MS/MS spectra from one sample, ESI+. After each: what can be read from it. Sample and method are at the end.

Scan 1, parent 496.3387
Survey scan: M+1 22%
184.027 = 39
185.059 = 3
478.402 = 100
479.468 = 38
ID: Tentative composition C24H51NO7P+. This scan alone may not settle the call. Some main peaks are unassigned, so the spectrum may be mixed. Observed at 89.4 min. Energy setting: 35.

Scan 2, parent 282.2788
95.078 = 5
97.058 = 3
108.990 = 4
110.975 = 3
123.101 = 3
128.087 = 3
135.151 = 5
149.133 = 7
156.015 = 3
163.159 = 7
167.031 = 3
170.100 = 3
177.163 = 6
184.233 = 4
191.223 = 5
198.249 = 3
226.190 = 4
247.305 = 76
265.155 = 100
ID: Tentative composition C18H36NO+. Some main peaks are unassigned, so the spectrum may be mixed. Observed at 89.5 min. Energy setting: 35.

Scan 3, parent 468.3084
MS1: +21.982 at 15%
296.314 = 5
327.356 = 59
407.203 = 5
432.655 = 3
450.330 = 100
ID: Tentative composition C22H47NO7P+. Some main peaks are unassigned, so the spectrum may be mixed. Observed at 89.6 min. Energy setting: 35.

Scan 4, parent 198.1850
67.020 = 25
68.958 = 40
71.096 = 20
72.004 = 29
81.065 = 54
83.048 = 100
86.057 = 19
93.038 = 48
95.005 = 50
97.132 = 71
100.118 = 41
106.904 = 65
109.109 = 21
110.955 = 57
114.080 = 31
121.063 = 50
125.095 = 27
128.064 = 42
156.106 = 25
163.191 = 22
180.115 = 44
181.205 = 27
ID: Tentative composition C12H24NO+. Some main peaks are unassigned, so the spectrum may be mixed. Observed at 89.7 min. Energy setting: 35.

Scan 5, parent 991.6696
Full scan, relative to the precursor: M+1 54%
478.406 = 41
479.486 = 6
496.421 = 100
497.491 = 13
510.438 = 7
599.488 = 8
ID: Tentative composition C48H101N2O14P2+. This ion alone may not settle the call. Observed at 89.8 min. Energy setting: 35.
Peaks: 599.488 C35H67O7+

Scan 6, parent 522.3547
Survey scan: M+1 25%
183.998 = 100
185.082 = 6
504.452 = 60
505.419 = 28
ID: Tentative composition C26H53NO7P+. This scan alone may not settle the call. Some main peaks are unassigned, so the spectrum may be mixed. Observed at 89.9 min. Energy setting: 35.

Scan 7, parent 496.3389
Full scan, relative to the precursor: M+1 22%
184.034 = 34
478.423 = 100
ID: Tentative composition C24H51NO7P+. This scan alone may not settle the call. Some main peaks are unassigned, so the spectrum may be mixed. Observed at 89.9 min. Energy setting: 35.

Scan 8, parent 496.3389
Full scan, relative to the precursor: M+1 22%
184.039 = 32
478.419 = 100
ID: Tentative composition C24H51NO7P+. This scan alone may not settle the call. Some main peaks are unassigned, so the spectrum may be mixed. Observed at 90.0 min. Energy setting: 35.

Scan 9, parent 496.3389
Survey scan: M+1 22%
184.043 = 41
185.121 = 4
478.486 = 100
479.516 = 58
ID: Tentative composition C24H51NO7P+. This scan alone may not settle the call. Some main peaks are unassigned, so the spectrum may be mixed. Observed at 90.0 min. Energy setting: 35.

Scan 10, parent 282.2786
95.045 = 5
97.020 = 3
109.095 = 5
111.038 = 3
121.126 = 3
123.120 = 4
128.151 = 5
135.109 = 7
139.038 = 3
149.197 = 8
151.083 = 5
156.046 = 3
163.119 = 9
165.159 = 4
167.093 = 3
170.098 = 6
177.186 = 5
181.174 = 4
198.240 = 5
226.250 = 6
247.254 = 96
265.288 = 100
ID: Tentative composition C18H36NO+. This scan alone may not settle the call. Some main peaks are unassigned, so the spectrum may be mixed. Observed at 90.0 min. Energy setting: 35.

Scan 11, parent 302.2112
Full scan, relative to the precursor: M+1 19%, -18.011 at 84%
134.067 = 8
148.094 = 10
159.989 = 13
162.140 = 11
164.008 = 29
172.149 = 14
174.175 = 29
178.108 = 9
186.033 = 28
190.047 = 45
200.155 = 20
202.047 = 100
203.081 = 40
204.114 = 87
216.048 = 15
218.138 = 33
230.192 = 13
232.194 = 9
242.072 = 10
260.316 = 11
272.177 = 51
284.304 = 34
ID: Tentative composition C19H28NO2+. Some main peaks are unassigned, so the spectrum may be mixed. Observed at 90.3 min. Energy setting: 35.

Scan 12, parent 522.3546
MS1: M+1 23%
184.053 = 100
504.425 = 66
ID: Tentative composition C26H53NO7P+. This scan alone may not settle the call. Observed at 90.3 min. Energy setting: 35.

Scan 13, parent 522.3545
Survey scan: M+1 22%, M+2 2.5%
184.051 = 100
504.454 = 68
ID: Tentative composition C26H53NO7P+. This scan alone may not settle the call. Observed at 90.3 min. Energy setting: 35.

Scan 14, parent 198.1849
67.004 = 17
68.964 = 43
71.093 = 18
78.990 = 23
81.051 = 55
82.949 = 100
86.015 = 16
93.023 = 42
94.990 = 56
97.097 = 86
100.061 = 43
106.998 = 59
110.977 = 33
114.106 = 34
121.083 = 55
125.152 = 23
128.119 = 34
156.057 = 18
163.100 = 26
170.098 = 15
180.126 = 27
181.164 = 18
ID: Tentative composition C12H24NO+. Some main peaks are unassigned, so the spectrum may be mixed. Observed at 90.3 min. Energy setting: 35.

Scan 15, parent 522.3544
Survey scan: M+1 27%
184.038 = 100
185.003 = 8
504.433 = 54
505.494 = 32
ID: Tentative composition C26H53NO7P+. This scan alone may not settle the call. Observed at 90.4 min. Energy setting: 35.

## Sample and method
Listed for the study as a whole: Petroselinum crispum, blank sample
MS platform: LTQ-FT (Thermo Fisher Scientific)
Sample metadata: treatment: cultivation shelf grown; tissue: root; cultivar: Paramount
Title: LC-MS analysis of parsley
